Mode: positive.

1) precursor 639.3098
top (above 60% of base peak):
225.098 [C9H13N4O3+]
high (25-60%):
110.071 [C5H8N3+]
mid (5-25%):
208.071 [C9H10N3O3+]	166.061 [C7H8N3O2+]	197.104	279.855	251.149 [C11H23O6+]	338.182	179.094	157.998	263.255 [C11H31N6O+]	110.937
low (below 5%):
74.991
Annotation?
Best ion formula, uncertain: C27H43N8O10+. Estimated probability 0.62. RT 136 s.

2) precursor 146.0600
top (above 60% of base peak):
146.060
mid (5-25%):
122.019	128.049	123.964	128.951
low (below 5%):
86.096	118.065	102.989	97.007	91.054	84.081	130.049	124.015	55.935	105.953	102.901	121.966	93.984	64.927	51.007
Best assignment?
Ion formula C9H8NO+; adduct and structure open. RT 136 s.

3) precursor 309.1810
top (above 60% of base peak):
309.180 [C16H25N2O4+ (precursor)]
high (25-60%):
209.129 [C11H17N2O2+]
mid (5-25%):
132.080 [C9H10N+]	264.123 [C14H18NO4+]
low (below 5%):
101.060 [C5H9O2+]	86.096 [C5H12N+]	58.898
Identity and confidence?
C16H25N2O4+; most likely C16H24N2O4 as [M+H]+. No structure assigned. This scan alone may not settle the call. Estimated probability 0.78. RT 141 s.

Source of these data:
Sample origin: Rattus norvegicus
Acquired on: Q Exactive
Extract: 50% MeOH
Setting: site NY
Material: cecum
Method: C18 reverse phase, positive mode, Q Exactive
Dataset: CMI - SEED - Cecum Metabolomics
